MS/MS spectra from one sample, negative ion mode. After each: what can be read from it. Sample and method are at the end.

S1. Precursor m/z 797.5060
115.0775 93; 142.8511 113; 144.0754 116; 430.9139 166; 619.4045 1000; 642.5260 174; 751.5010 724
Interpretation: Mass differences fit CH2O2 to 751.5010. Formula: undetermined. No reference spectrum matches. The spectrum may be mixed. Retention 11.1 min. CE 35.

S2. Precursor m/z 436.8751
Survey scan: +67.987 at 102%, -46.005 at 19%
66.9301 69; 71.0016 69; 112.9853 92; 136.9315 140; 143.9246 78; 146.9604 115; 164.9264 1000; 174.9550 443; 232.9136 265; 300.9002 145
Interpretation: Likely inorganic or metal-containing ion. Confidence 0.80. Retention 11.1 min. CE 35.

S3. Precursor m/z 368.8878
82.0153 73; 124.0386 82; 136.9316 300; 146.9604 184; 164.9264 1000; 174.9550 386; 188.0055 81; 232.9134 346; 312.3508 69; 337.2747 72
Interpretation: Likely inorganic or metal-containing ion. Confidence 0.80. The spectrum may be mixed. Retention 11.0 min. CE 35.

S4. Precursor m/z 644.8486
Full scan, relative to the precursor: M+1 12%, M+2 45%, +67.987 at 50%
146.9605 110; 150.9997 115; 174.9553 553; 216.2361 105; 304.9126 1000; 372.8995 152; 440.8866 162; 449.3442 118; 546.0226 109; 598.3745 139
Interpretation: Likely inorganic or metal-containing ion. Confidence 0.80. Retention 11.0 min. CE 35.

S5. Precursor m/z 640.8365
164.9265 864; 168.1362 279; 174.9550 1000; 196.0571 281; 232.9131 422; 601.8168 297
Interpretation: Likely inorganic or metal-containing ion. Confidence 0.80. The spectrum may be mixed. Retention 11.0 min. CE 35.

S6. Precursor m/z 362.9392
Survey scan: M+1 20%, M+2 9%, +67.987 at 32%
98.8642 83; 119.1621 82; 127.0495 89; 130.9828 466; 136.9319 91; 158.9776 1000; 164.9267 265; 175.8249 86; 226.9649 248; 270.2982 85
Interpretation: Likely inorganic or metal-containing ion. Confidence 0.80. Retention 11.0 min. CE 35.

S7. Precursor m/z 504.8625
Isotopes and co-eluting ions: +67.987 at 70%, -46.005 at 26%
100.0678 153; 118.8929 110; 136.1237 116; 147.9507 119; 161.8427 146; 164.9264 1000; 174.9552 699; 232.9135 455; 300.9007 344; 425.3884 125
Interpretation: Likely inorganic or metal-containing ion. Confidence 0.80. Retention 11.0 min. CE 35.

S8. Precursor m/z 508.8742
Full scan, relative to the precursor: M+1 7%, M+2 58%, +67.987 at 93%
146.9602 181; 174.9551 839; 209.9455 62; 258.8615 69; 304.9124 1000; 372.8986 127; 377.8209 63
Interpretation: Likely inorganic or metal-containing ion. Confidence 0.80. Retention 11.0 min. CE 35.

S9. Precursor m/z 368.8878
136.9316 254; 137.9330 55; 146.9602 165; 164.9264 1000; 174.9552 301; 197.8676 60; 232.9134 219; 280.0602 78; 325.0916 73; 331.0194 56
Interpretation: Likely inorganic or metal-containing ion. Confidence 0.80. The spectrum may be mixed. Retention 11.1 min. CE 35.

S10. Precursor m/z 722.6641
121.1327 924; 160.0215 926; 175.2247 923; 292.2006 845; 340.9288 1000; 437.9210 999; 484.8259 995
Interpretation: Ion formula probably C45H88NO5-. This scan alone may not settle the call. Much of the strong signal is not assigned to this ion. Retention 11.1 min. CE 35.

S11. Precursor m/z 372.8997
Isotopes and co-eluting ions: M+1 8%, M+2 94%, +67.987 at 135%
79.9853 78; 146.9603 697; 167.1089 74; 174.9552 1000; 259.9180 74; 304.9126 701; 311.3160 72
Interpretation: Likely inorganic or metal-containing ion. Confidence 0.80. Retention 11.0 min. CE 35.

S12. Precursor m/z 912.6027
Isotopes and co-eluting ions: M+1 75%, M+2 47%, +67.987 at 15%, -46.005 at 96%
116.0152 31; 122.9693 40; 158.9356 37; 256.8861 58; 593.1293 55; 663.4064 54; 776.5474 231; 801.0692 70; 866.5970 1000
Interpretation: Ion formula probably C49H87NO12P-. Another ion of the same compound would help confirm this. Retention 11.0 min. CE 35.

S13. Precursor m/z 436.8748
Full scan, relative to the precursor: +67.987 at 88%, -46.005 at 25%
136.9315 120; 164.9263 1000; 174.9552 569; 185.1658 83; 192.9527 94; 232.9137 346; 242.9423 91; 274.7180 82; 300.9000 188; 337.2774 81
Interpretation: Likely inorganic or metal-containing ion. Confidence 0.80. Retention 11.0 min. CE 35.

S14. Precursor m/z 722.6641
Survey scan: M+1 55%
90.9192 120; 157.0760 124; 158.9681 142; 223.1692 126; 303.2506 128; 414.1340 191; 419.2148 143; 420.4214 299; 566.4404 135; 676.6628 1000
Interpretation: A weak lead: Cer 44:1;O2, C44H87NO3, [M+HCOO]-. Confidence 0.51. Retention 11.0 min. CE 35.
Assigned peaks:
  223.1692 C14H23O2-
  303.2506 C17H35O4-
  420.4214 C28H54NO-
  676.6628 C44H86NO3- loss of CH2O2

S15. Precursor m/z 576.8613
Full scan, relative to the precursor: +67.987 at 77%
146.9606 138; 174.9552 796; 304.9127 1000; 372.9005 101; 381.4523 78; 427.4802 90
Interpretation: Likely inorganic or metal-containing ion. Confidence 0.80. Retention 11.1 min. CE 35.

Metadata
MS platform: Obitrap ID-X Tribrid
Method: HILIC, negative ESI, metabolomics
Run type: pooled QC
This injection: material: Bone
Title: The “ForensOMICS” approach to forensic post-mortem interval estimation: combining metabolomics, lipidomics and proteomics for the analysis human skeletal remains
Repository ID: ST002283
